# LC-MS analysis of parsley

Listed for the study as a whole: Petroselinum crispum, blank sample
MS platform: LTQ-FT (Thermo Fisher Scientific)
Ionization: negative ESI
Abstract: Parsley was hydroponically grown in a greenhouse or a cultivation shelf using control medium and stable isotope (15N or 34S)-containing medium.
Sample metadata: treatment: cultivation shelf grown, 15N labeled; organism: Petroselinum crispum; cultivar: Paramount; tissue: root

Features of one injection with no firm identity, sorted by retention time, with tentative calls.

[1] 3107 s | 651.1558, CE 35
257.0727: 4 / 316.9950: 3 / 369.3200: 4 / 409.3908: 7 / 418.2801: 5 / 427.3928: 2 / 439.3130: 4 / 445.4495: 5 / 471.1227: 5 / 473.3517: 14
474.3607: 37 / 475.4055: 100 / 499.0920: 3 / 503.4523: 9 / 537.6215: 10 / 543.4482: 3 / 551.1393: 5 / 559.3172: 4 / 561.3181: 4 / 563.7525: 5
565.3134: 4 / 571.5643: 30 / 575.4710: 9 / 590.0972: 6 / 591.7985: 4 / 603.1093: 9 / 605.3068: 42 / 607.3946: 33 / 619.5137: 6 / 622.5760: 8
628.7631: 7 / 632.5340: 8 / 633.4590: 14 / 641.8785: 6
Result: Best ion formula, uncertain: C29H31O17-. Some main peaks are unassigned, so the spectrum may be mixed.

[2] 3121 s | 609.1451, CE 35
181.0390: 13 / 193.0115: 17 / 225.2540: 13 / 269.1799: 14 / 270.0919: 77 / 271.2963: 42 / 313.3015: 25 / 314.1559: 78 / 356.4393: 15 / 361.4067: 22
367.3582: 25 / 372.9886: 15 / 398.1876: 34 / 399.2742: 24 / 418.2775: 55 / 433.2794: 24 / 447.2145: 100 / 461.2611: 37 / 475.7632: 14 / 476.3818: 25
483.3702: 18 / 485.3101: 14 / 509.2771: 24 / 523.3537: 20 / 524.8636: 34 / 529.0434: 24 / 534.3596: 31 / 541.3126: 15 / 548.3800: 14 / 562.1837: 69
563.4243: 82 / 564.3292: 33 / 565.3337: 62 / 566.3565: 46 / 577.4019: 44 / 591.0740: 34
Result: Best ion formula, uncertain: C27H29O16-. Some main peaks are unassigned, so the spectrum may be mixed.

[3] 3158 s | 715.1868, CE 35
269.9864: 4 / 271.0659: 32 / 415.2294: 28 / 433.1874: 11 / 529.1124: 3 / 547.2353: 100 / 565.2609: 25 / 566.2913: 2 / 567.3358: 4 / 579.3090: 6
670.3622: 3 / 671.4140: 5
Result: Candidate ion formulas, none certain: C38H37O10P2-, score 0.41; C26H41N2O17P2-, score 0.12.

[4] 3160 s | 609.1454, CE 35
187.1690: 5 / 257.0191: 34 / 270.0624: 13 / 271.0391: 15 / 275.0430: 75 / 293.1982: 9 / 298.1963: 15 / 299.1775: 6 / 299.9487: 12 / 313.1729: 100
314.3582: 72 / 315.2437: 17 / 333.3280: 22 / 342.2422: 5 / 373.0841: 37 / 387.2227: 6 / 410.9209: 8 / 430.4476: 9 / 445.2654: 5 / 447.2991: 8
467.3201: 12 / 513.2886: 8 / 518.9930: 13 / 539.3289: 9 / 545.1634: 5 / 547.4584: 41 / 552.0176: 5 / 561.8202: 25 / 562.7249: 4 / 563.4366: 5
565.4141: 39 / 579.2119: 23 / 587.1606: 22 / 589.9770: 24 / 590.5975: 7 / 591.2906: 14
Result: Best ion formula, uncertain: C27H29O16-. This scan alone may not settle the call. Some main peaks are unassigned, so the spectrum may be mixed.

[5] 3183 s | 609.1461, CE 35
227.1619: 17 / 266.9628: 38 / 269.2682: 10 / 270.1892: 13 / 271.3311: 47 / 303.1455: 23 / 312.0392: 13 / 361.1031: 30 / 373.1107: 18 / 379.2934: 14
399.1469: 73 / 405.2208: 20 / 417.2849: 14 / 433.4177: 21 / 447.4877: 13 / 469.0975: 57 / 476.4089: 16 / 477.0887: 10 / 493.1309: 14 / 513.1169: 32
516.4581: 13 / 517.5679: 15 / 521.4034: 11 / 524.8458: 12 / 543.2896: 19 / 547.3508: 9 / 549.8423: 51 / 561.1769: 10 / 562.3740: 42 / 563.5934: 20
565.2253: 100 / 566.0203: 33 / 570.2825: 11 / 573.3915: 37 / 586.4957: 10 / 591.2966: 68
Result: Best ion formula, uncertain: C27H29O16-. Some main peaks are unassigned, so the spectrum may be mixed.

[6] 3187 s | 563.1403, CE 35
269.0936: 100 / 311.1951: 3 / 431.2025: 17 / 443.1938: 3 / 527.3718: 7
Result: Best ion formula, uncertain: C26H27O14-. This ion alone may not settle the call. Some main peaks are unassigned, so the spectrum may be mixed.

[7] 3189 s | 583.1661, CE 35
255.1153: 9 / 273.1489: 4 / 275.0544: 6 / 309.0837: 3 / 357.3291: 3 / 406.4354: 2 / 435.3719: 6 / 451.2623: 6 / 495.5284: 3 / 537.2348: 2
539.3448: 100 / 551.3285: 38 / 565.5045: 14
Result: Best ion formula, uncertain: C26H31O15-. Some main peaks are unassigned, so the spectrum may be mixed.

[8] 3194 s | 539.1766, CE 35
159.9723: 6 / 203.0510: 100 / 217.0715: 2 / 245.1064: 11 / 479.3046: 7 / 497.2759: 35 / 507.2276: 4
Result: Best ion formula, uncertain: C25H31O13-. Confidence 0.60.

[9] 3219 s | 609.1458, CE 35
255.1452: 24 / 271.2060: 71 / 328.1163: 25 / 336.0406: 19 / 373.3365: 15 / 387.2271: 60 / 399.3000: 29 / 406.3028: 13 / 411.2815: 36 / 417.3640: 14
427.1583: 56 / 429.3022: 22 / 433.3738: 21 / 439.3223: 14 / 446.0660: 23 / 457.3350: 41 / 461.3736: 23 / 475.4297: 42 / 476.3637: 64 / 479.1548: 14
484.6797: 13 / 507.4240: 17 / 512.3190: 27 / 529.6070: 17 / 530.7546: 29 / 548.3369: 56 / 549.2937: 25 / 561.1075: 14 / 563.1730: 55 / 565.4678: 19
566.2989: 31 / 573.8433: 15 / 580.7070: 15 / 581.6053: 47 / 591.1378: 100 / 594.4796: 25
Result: Composition C27H29O16-; not identified further. Some main peaks are unassigned, so the spectrum may be mixed.

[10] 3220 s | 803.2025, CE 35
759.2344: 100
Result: Best ion formula, uncertain: C37H39O20-. This scan alone may not settle the call. Some main peaks are unassigned, so the spectrum may be mixed.

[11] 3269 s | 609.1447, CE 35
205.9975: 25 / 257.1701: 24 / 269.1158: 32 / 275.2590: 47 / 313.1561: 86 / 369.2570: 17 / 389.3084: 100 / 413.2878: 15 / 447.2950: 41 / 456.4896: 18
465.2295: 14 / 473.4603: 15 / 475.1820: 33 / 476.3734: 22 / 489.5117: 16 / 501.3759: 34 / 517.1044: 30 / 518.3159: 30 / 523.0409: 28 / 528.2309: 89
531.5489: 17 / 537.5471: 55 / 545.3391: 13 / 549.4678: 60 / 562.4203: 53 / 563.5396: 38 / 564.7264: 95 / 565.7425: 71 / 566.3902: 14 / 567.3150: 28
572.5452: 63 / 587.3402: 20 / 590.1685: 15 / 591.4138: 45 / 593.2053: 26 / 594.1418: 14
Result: Best ion formula, uncertain: C27H29O16-. This scan alone may not settle the call. Some main peaks are unassigned, so the spectrum may be mixed.

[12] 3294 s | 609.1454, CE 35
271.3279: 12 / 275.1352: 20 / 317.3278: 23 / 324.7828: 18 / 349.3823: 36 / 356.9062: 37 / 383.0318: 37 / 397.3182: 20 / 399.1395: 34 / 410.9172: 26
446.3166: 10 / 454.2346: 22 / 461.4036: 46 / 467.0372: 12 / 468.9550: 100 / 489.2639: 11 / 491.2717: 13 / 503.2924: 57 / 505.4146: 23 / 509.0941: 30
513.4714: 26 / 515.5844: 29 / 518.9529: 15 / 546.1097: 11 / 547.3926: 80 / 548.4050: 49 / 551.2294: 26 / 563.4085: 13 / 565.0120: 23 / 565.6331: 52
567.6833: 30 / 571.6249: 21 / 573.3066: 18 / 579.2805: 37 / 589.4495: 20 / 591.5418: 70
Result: Best ion formula, uncertain: C27H29O16-. Some main peaks are unassigned, so the spectrum may be mixed.

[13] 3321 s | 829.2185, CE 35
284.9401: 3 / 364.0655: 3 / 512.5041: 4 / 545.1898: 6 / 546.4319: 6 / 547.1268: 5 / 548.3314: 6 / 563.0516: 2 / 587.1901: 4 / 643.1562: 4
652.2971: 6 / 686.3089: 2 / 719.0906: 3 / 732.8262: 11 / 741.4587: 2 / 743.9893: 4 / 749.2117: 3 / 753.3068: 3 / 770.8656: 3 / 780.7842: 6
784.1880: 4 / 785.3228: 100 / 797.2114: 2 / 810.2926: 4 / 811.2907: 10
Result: Best ion formula, uncertain: C39H41O20-. Some main peaks are unassigned, so the spectrum may be mixed.

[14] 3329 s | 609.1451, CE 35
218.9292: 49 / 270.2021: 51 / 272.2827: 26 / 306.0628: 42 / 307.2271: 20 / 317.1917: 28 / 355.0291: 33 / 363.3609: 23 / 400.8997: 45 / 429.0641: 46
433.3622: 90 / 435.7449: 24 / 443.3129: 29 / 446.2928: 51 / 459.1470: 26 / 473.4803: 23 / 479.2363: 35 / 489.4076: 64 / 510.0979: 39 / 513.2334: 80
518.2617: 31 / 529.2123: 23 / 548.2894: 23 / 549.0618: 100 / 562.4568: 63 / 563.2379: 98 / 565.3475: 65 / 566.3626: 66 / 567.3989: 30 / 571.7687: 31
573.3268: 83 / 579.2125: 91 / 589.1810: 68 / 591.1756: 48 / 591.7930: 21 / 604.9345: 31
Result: Best ion formula, uncertain: C27H29O16-. This scan alone may not settle the call. Some main peaks are unassigned, so the spectrum may be mixed.

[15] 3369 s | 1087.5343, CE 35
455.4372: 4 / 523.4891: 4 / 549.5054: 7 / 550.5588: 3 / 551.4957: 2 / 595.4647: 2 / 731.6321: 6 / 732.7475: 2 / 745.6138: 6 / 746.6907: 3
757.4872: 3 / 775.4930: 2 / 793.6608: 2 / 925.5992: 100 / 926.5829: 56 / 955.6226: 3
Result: Best ion formula, uncertain: C53H83O23-. This ion alone may not settle the call. Some main peaks are unassigned, so the spectrum may be mixed.

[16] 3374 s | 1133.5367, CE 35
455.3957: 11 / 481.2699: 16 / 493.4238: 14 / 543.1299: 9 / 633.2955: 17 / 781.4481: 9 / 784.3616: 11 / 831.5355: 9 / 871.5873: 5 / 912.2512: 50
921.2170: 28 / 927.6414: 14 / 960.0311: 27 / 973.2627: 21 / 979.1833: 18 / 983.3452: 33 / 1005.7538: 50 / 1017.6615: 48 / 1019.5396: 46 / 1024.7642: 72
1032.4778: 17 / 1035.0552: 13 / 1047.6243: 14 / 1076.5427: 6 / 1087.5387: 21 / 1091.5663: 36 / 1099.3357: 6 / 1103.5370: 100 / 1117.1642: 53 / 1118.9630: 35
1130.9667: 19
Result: Best ion formula, uncertain: C54H85O25-. Some main peaks are unassigned, so the spectrum may be mixed.
